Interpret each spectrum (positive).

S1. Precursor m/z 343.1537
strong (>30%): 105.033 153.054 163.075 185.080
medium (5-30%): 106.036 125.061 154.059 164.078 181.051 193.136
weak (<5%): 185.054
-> Ion C20H23O5+, likely [M+H]+ of C20H22O5; structure open. (p = 0.83). Retention time: 2.4 min.
Ranked candidates for C20H22O5 [M+H]+: Di(propylene glycol) dibenzoate, CC(COCC(C)OC(=O)c1ccccc1)OC(=O)c1ccccc1 (0.30); 2-(2-benzoyloxypropoxy)propyl benzoate, CC(COC(=O)c1ccccc1)OCC(C)OC(=O)c1ccccc1 (0.19); 3-(3-benzoyloxypropoxy)propyl benzoate, O=C(OCCCOCCCOC(=O)c1ccccc1)c1ccccc1 (0.10); 2-(1-benzoyloxypropan-2-yloxy)propyl benzoate, CC(COC(=O)c1ccccc1)OC(C)COC(=O)c1ccccc1 (0.06); something else (0.35)
Peaks: m/z 185.080 C9H13O4+; m/z 181.051 C9H9O4+; m/z 163.075 C10H11O2+; m/z 153.054 C8H9O3+; m/z 125.061 C7H9O2+; m/z 105.033 C7H5O+

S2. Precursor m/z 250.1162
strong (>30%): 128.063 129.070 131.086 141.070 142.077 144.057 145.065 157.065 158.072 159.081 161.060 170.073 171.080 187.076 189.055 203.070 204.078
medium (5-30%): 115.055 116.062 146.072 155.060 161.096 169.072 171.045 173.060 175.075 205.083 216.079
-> The ion is C14H17O4+. The selected precursor is its M+1 isotope peak. (p = 0.97). Retention time: 3.1 min.

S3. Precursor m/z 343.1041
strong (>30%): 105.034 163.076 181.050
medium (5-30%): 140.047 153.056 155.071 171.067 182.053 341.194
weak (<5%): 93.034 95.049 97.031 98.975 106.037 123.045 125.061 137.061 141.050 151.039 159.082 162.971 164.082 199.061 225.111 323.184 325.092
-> Tentatively COc1cc(C(=O)OCC2OC(O)C(O)C(O)C2O)cc(OC)c1O or a related isomer (C15H20O10, [M+H-H2O]+). (p = 0.51). Retention time: 3.3 min.
Ranked candidates for C15H20O10 [M+H-H2O]+: COc1cc(C(=O)OCC2OC(O)C(O)C(O)C2O)cc(OC)c1O (0.30); Benzoic acid + 1O, 2MeO, O-Hex, COc1cc(C(=O)OC2OC(CO)C(O)C(O)C2O)cc(OC)c1O (0.08); COc1cc(C(=O)OC2C(O)OC(CO)C(O)C2O)cc(OC)c1O (0.05); COc1cc(C(=O)OC2C(O)C(O)OC(CO)C2O)cc(OC)c1O (in silico) (0.04); something else (0.53)
Peaks: m/z 181.050 C9H9O4+; m/z 171.067 C8H11O4+; m/z 163.076 C10H11O2+; m/z 155.071 C8H11O3+; m/z 153.056 C8H9O3+; m/z 105.034 C7H5O+

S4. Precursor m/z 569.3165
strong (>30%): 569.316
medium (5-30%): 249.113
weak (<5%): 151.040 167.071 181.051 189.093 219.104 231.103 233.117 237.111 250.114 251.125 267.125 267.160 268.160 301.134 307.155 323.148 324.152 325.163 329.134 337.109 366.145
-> Likely dodecaethylene glycol, OCCOCCOCCOCCOCCOCCOCCOCCOCCOCCOCCOCCO or a close isomer (C24H50O13, [M+Na]+). This ion alone may not settle the call. (p = 0.71). Retention time: 3.3 min.
Peaks: m/z 569.316 C24H50NaO13+ precursor; m/z 337.109 C11H22NaO10+; m/z 181.051 C9H9O4+

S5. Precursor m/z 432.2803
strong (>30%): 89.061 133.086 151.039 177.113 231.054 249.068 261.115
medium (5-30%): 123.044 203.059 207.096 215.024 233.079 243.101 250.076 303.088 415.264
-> Likely Nonaethylene glycol, OCCOCCOCCOCCOCCOCCOCCOCCOCCO (C18H38O10, [M+NH4]+). (p = 0.79). Retention time: 3.0 min.
Ranked candidates for C18H38O10 [M+NH4]+: Nonaethylene glycol, OCCOCCOCCOCCOCCOCCOCCOCCOCCO (0.79); something else (0.21)
Peaks: m/z 177.113 C8H17O4+; m/z 151.039 C8H7O3+; m/z 133.086 C6H13O3+; m/z 123.044 C7H7O2+; m/z 89.061 C4H9O2+

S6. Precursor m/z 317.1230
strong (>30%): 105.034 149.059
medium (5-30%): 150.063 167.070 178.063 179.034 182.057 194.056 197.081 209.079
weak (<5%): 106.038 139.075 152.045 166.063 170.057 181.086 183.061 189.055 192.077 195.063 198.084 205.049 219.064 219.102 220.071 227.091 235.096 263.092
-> Tentatively Diethylene glycol dibenzoate, O=C(OCCOCCOC(=O)c1ccccc1)c1ccccc1 (C18H18O5, [M+H]+). The selected precursor is its M+2 isotope peak. (p = 0.67). Retention time: 2.5 min.

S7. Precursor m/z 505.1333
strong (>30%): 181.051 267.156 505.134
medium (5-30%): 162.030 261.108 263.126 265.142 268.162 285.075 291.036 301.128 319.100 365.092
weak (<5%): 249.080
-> The ion is C22H26NaO12+. A better scan would help confirm this. Retention time: 3.3 min.

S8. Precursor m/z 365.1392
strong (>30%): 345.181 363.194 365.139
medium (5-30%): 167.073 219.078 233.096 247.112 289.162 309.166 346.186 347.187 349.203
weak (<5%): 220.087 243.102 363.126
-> Best ion formula, uncertain: C20H22NaO5+. A better scan would help confirm this. Much of the strong signal is not assigned to this ion. Retention time: 3.7 min.

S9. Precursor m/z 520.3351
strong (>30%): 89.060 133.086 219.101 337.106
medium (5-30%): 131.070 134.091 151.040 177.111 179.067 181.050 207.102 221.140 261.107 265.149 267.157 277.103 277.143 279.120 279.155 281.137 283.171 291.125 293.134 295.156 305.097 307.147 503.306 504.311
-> Tentatively undecaethylene glycol, OCCOCCOCCOCCOCCOCCOCCOCCOCCOCCOCCO (C22H46O12, [M+NH4]+). Likely class: Organooxygen compounds. (p = 0.57). Retention time: 3.2 min.
Ranked candidates for C22H46O12 [M+NH4]+: undecaethylene glycol, OCCOCCOCCOCCOCCOCCOCCOCCOCCOCCOCCO (0.57); CCOC(O)COCCOCCOCCOCCOCCOCCOCCOCCOCCO (0.03); something else (0.40)
Peaks: m/z 503.306 C22H47O12+ loss of NH3; m/z 283.171 C19H23O2+; m/z 281.137 C15H21O5+; m/z 277.143 C16H21O4+; m/z 267.157 C15H23O4+; m/z 221.140 C10H21O5+; m/z 219.101 C13H15O3+; m/z 207.102 C12H15O3+; m/z 181.050 C9H9O4+; m/z 177.111 C8H17O4+; m/z 151.040 C8H7O3+; m/z 133.086 C6H13O3+; m/z 131.070 C6H11O3+; m/z 89.060 C4H9O2+

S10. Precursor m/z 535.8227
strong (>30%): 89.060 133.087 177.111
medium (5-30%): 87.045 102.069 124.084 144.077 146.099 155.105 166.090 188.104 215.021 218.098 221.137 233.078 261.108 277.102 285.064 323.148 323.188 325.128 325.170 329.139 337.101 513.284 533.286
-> Low-mass fragments fit 89.060 C4H9O2+, 87.045 C4H7O2+. Commonly read as 89.060 (polyethylene glycol unit), though other structures fit. Retention time: 4.0 min.

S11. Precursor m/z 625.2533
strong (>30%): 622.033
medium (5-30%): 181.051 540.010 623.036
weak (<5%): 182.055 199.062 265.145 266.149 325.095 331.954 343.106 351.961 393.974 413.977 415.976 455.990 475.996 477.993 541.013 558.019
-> Best ion formula, uncertain: C30H41O14+. Much of the strong signal is not assigned to this ion. Retention time: 3.8 min.

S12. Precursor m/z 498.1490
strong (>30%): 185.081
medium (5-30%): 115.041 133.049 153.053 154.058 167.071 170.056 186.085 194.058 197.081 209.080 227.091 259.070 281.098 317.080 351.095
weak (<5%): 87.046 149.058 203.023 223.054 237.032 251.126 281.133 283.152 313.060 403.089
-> Best ion formula, uncertain: C19H29N3NaO9S+. This ion alone may not settle the call. (p = 0.77). Retention time: 2.6 min.
Peaks: m/z 167.071 C9H11O3+; m/z 133.049 C5H9O4+; m/z 115.041 C5H7O3+

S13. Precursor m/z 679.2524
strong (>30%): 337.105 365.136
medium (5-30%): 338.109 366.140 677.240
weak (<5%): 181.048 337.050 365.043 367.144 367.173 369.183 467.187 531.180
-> Ranked ion formulas (unconfirmed): C40H39O10+ (score 0.13, explains 100%). Retention time: 2.9 min.

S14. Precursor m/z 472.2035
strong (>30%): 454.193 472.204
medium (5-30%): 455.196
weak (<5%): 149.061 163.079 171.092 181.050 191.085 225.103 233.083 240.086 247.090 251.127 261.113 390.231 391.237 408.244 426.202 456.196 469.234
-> Neutral losses: H2O to 454.193, CH2O2 to 426.202. Ranked ion formulas (unconfirmed): C22H36NO6P2+ (score 0.13, explains 91%). Retention time: 3.3 min.

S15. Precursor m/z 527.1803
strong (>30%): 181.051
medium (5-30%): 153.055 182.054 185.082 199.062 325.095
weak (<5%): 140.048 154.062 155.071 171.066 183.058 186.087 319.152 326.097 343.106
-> Tentatively COc1cc(C(=O)OCC2OC(Oc3cc(OC)c(OC)c(OC)c3)C(O)C(O)C2O)cc(OC)c1O or a related isomer (C24H30O13, [M+H]+). (p = 0.53). Retention time: 3.8 min.
Ranked candidates for C24H30O13 [M+H]+: COc1cc(C(=O)OCC2OC(Oc3cc(OC)c(OC)c(OC)c3)C(O)C(O)C2O)cc(OC)c1O (0.12); COc1cc(OC)c(OC2OC(COC(=O)c3cc(OC)c(O)c(OC)c3)C(O)C(O)C2O)c(OC)c1 (in silico) (0.04); something else (0.84)
Peaks: m/z 325.095 C15H17O8+; m/z 199.062 C9H11O5+; m/z 185.082 C9H13O4+; m/z 181.051 C9H9O4+; m/z 153.055 C8H9O3+

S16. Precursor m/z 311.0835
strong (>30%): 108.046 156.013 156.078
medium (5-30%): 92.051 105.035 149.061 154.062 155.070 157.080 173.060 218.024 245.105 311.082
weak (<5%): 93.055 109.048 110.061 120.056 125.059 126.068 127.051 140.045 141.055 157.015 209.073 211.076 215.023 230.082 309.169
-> Likely Sulfadimethoxine, COc1cc(NS(=O)(=O)c2ccc(N)cc2)nc(OC)n1 (C12H14N4O4S, [M+H]+). Likely class: Benzene and substituted derivatives. (p = 0.78). Retention time: 3.9 min.
Ranked candidates for C12H14N4O4S [M+H]+: Sulfadimethoxine, COc1cc(NS(=O)(=O)c2ccc(N)cc2)nc(OC)n1 (0.78); sulphamoprine, COc1cc(OC)nc(NS(=O)(=O)c2ccc(N)cc2)n1 (0.09); Sulfadoxine, COc1ncnc(NS(=O)(=O)c2ccc(N)cc2)c1OC (0.05); something else (0.08)
Peaks: m/z 311.082 C12H15N4O4S+ precursor; m/z 245.105 C12H13N4O2+ loss of H2O2S; m/z 218.024 C6H8N3O4S+ loss of C6H7N; m/z 156.078 C6H10N3O2+; m/z 156.013 C6H6NO2S+; m/z 155.070 C8H11O3+; m/z 154.062 C6H8N3O2+; m/z 149.061 C9H9O2+; m/z 127.051 C5H7N2O2+; m/z 108.046 C6H6NO+; m/z 105.035 C7H5O+

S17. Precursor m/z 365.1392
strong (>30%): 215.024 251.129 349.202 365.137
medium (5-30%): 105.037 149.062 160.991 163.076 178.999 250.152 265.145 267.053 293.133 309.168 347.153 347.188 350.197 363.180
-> Best ion formula, uncertain: C20H22NaO5+. A better scan would help confirm this. Retention time: 3.8 min.

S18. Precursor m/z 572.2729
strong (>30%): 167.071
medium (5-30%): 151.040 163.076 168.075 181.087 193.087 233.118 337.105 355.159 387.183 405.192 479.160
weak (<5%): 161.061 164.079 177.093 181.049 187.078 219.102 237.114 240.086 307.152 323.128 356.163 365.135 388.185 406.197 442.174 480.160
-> Tentatively Ssioriside, COc1cc(CC(CO)C(COC2OCC(O)C(O)C2O)Cc2cc(OC)c(O)c(OC)c2)cc(OC)c1O or a related isomer (C27H38O12, [M+NH4]+). (p = 0.66). Retention time: 3.5 min.
Ranked candidates for C27H38O12 [M+NH4]+: Ssioriside, COc1cc(CC(CO)C(COC2OCC(O)C(O)C2O)Cc2cc(OC)c(O)c(OC)c2)cc(OC)c1O (0.66); something else (0.34)
Peaks: m/z 405.192 C22H29O7+; m/z 387.183 C15H31O11+; m/z 355.159 C14H27O10+; m/z 237.114 C13H17O4+; m/z 233.118 C14H17O3+; m/z 219.102 C13H15O3+; m/z 193.087 C11H13O3+; m/z 181.087 C10H13O3+; m/z 167.071 C9H11O3+; m/z 163.076 C10H11O2+; m/z 151.040 C8H7O3+

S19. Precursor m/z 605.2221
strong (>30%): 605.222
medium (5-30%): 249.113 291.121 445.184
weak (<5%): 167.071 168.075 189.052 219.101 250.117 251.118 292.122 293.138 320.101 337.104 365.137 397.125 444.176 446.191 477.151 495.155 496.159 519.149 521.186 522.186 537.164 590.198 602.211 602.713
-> Tentatively COc1cc(C2c3c(cc(OC)c(OC)c3O)CC(CO)C2COC2OC(CO)C(O)C(O)C2O)cc(OC)c1O or a related isomer (C28H38O13, [M+Na]+). (p = 0.52). Retention time: 3.2 min.
Ranked candidates for C28H38O13 [M+Na]+: Lyoniresinol 9'-glucoside, COc1cc(C2c3c(cc(OC)c(O)c3OC)CC(CO)C2COC2OC(CO)C(O)C(O)C2O)cc(OC)c1O (0.30); Lyoniresinol 9-glucoside, COc1cc(C2c3c(cc(OC)c(O)c3OC)CC(COC3OC(CO)C(O)C(O)C3O)C2CO)cc(OC)c1O (0.13); COc1cc(C2c3c(cc(OC)c(OC)c3O)CC(CO)C2COC2OC(CO)C(O)C(O)C2O)cc(OC)c1O (0.08); COc1cc(C2c3cc(OC)c(OC4OC(CO)C(O)C(O)C4O)c(OC)c3CC(CO)C2CO)cc(OC)c1O (0.08); something else (0.41)
Peaks: m/z 605.222 C28H38NaO13+ precursor; m/z 495.155 C23H27O12+; m/z 397.125 C20H22NaO7+; m/z 365.137 C20H22NaO5+; m/z 337.104 C18H18NaO5+; m/z 249.113 C14H17O4+; m/z 189.052 C9H10NaO3+; m/z 167.071 C9H11O3+

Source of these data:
Species: Homo sapiens
Mass spectrometer: maXis
Preparation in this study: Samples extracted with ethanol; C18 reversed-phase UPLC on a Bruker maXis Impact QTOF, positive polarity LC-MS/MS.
Material: skin swab
Clinical group: healthy late preterm infant
Method: C18 RP-UPLC maXis Impact positive mode
